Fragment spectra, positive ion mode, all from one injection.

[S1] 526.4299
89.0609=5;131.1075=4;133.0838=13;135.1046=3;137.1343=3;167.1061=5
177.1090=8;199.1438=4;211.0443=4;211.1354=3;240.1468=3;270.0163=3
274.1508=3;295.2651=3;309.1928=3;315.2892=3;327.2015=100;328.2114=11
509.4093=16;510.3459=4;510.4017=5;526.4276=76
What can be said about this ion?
C27H60NO8+; most likely C27H56O8 as [M+NH4]+. No structure assigned. Class: Organooxygen compounds. A better scan would help confirm this. Elutes at 6.8 min.
Peaks:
- 131.1075 = C7H15O2+
- 167.1061 = C10H15O2+
- 327.2015 = C14H31O8+
- 510.4017 = C26H56NO8+
- 526.4276 = C27H60NO8+ (precursor)
Ranked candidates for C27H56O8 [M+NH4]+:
- CCCCCCCCCCCCCOCCOCCOCCOCCOCCOCCOCCO, p=0.18
- CC(C)CCCCCCCCCCOCCOCCOCCOCCOCCOCCOCCO, p=0.13
- other, p=0.69

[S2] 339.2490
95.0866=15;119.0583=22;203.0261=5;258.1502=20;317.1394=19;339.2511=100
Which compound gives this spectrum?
Tentative composition C18H36NaO4+. A better scan would help confirm this. Elutes at 6.8 min.

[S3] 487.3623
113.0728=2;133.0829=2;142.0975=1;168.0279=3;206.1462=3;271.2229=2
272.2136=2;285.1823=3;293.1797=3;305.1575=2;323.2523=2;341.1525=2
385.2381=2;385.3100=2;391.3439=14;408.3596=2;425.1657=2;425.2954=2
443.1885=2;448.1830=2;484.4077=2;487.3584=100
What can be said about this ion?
Tentative composition C25H52NaO7+. This ion alone may not settle the call. Elutes at 6.8 min.

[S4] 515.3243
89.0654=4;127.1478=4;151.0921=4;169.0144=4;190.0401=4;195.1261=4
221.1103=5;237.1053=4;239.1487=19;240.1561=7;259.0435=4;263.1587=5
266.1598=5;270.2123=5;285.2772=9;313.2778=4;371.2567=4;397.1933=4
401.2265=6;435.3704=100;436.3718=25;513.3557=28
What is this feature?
Tentative composition C24H51O9S+. A better scan would help confirm this. Elutes at 6.8 min.
Peaks:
- 239.1487 = C10H23O6+
- 285.2772 = C18H37O2+
- 435.3704 = C24H51O6+
Ranked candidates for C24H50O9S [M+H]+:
- CCCCCCCCCCCCCCOCCOCCOCCOCCOCCOS(=O)(=O)O, p=0.27
- CCCCCCCCCCOCCCOCCCOCCCOCCCOCCOS(=O)(=O)O, p=0.08
- other, p=0.65

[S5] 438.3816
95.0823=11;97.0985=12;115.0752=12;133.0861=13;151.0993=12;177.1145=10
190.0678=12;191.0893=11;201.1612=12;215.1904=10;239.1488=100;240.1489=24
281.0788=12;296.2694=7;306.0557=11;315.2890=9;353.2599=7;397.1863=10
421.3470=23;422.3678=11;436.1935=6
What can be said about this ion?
Tentative composition C23H52NO6+. A better scan would help confirm this. Elutes at 6.8 min.

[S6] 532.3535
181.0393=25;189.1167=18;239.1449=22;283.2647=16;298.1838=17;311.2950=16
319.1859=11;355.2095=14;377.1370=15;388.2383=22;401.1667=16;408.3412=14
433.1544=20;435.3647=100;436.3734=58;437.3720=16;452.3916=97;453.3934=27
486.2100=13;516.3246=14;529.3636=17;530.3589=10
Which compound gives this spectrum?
Tentative composition C24H54NO9S+. A better scan would help confirm this. Elutes at 6.9 min.

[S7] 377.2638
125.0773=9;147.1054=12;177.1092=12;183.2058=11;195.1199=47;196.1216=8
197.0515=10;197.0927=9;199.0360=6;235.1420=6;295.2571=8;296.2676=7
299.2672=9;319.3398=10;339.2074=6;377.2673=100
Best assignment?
Tentative composition C21H38NaO4+. This ion alone may not settle the call. Elutes at 6.9 min.

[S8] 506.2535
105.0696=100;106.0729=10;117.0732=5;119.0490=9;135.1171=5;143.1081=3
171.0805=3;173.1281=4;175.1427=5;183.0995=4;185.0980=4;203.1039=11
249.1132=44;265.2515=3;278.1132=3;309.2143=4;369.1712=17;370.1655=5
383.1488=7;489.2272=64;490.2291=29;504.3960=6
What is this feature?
C30H36NO6+; most likely C30H32O6 as [M+NH4]+. No structure assigned. Elutes at 6.9 min.
Peaks:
- 105.0696 = C8H9+
- 119.0490 = C8H7O+
- 135.1171 = C10H15+
- 249.1132 = C14H17O4+
- 369.1712 = C22H25O5+
- 370.1655 = C21H24NO5+
- 383.1488 = C22H23O6+
- 489.2272 = C30H33O6+
Ranked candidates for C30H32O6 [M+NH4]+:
- Cc1ccc(C2OCC(C3OC(c4ccc(C)cc4)OC4COC(c5ccc(C)cc5)OC43)O2)cc1, p=0.22
- other, p=0.78

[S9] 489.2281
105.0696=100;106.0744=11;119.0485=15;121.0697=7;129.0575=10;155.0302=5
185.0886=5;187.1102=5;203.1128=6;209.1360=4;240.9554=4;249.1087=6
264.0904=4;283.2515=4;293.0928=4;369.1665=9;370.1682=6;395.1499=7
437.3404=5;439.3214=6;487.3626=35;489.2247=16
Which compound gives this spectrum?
Tentative composition C30H33O6+. This ion alone may not settle the call. Elutes at 6.9 min.
Peaks:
- 105.0696 = C8H9+
- 119.0485 = C8H7O+
- 187.1102 = C13H15O+
- 369.1665 = C22H25O5+
- 395.1499 = C23H23O6+
- 489.2247 = C30H33O6+ (precursor)

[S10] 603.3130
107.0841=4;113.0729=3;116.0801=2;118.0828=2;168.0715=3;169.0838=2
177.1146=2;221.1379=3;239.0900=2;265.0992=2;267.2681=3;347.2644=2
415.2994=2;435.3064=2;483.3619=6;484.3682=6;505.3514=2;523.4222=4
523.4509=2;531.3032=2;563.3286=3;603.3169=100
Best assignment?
No confident formula. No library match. Elutes at 6.9 min.

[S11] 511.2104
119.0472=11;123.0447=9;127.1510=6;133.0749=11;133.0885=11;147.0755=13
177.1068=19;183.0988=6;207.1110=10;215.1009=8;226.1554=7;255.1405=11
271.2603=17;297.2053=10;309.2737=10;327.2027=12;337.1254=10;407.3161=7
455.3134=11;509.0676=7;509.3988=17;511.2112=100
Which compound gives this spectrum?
Tentative composition C30H32NaO6+. This ion alone may not settle the call. Much of the strong signal is not assigned to this ion. Elutes at 6.9 min.

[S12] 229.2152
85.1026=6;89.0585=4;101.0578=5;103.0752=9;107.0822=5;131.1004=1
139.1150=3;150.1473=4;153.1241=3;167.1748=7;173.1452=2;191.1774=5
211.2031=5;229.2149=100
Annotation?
C14H29O2+; most likely C14H28O2 as [M+H]+. No structure assigned. Elutes at 6.9 min.

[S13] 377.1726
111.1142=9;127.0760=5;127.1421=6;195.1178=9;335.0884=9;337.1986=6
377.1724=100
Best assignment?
Tentative composition C22H26NaO4+. Elutes at 6.9 min.

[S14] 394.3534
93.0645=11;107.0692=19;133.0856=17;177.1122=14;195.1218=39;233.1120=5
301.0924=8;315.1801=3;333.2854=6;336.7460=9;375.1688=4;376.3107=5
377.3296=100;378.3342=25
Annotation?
Tentative composition C21H48NO5+. A better scan would help confirm this. Elutes at 7.0 min.

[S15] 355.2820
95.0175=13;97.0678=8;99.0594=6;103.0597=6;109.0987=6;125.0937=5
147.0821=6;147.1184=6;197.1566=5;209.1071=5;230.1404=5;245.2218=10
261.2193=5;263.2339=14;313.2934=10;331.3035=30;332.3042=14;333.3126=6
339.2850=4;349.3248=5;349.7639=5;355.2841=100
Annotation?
Tentative composition C21H39O4+. A better scan would help confirm this. Elutes at 7.0 min.

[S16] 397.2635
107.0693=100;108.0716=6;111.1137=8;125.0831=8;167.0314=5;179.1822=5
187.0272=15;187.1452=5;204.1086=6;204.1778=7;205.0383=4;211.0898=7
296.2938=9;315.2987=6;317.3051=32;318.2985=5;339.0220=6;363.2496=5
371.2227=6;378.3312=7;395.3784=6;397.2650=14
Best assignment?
[M+H]+ of C19H40O6S; a weak lead is 2-(2-pentadecoxyethoxy)ethyl hydrogen sulfate, CCCCCCCCCCCCCCCOCCOCCOS(=O)(=O)O or something close to it. A better scan would help confirm this. Elutes at 7.0 min.
Peaks:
- 107.0693 = C4H11O3+
- 187.0272 = C4H11O6S+
- 317.3051 = C19H41O3+
- 397.2650 = C19H41O6S+ (precursor)
Ranked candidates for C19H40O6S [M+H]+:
- 2-(2-pentadecoxyethoxy)ethyl hydrogen sulfate, CCCCCCCCCCCCCCCOCCOCCOS(=O)(=O)O, p=0.55
- other, p=0.45

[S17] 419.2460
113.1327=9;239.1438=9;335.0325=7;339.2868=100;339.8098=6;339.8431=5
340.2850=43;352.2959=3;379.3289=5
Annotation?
Tentative composition C19H40NaO6S+. A better scan would help confirm this. Elutes at 7.0 min.
Peaks:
- 113.1327 = C8H17+
- 239.1438 = C12H24NaOS+
- 339.2868 = C19H40NaO3+
Ranked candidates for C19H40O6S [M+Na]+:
- [(2R)-3-hexadecoxy-2-hydroxypropyl] hydrogen sulfate, CCCCCCCCCCCCCCCCOCC(O)COS(=O)(=O)O, p=0.08
- 2-(2-pentadecoxyethoxy)ethyl hydrogen sulfate, CCCCCCCCCCCCCCCOCCOCCOS(=O)(=O)O, p=0.07
- 1,3-bis(2-ethylhexoxy)propan-2-yl hydrogen sulfate, CCCCC(CC)COCC(COCC(CC)CCCC)OS(=O)(=O)O, p=0.06
- 1,3-bis(6-methylheptoxy)propan-2-yl hydrogen sulfate, CC(C)CCCCCOCC(COCCCCCC(C)C)OS(=O)(=O)O, p=0.03
- other, p=0.76

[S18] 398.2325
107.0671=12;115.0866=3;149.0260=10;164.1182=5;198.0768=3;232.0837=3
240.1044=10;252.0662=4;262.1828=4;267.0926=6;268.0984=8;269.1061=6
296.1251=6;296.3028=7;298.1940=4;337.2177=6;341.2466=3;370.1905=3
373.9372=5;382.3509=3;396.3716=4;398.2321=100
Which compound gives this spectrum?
Tentative composition C24H32NO4+. Elutes at 7.0 min.

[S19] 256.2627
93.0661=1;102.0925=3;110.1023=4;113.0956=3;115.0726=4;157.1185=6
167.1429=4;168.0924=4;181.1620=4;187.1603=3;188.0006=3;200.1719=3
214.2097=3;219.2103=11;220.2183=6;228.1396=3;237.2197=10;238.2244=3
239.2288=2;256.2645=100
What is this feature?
Tentative composition C16H34NO+. A better scan would help confirm this. Elutes at 7.1 min.

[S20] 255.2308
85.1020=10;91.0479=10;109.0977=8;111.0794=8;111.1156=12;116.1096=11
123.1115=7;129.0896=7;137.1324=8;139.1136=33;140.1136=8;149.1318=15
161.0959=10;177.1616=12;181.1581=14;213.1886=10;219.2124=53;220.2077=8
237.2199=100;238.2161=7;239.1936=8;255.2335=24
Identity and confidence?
C16H31O2+; most likely C16H30O2 as [M+H]+. No structure assigned. Elutes at 7.1 min.
Peaks:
- 85.1020 = C6H13+
- 111.0794 = C7H11O+
- 111.1156 = C8H15+
- 137.1324 = C10H17+
- 181.1581 = C12H21O+
- 237.2199 = C16H29O+
- 255.2335 = C16H31O2+ (precursor)

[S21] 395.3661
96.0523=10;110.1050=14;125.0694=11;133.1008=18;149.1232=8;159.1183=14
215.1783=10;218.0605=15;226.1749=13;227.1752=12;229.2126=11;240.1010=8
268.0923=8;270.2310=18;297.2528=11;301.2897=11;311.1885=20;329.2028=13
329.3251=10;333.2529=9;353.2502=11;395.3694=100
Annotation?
Tentative composition C29H47+. A better scan would help confirm this. Elutes at 7.1 min.

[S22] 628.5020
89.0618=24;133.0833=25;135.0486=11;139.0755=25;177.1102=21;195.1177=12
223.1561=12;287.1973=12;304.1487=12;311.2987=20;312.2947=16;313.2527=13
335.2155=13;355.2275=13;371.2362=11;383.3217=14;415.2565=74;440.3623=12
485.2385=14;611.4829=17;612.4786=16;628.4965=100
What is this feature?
Tentative composition C32H70NO10+. A better scan would help confirm this. Elutes at 7.1 min.

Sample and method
Species: Homo sapiens
MS platform: maXis
Preparation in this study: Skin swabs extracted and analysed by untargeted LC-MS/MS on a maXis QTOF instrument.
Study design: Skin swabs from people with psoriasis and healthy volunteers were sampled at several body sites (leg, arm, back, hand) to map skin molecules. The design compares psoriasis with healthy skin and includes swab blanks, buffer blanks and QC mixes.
Material: skin swab
Clinical group: psoriasis
Project: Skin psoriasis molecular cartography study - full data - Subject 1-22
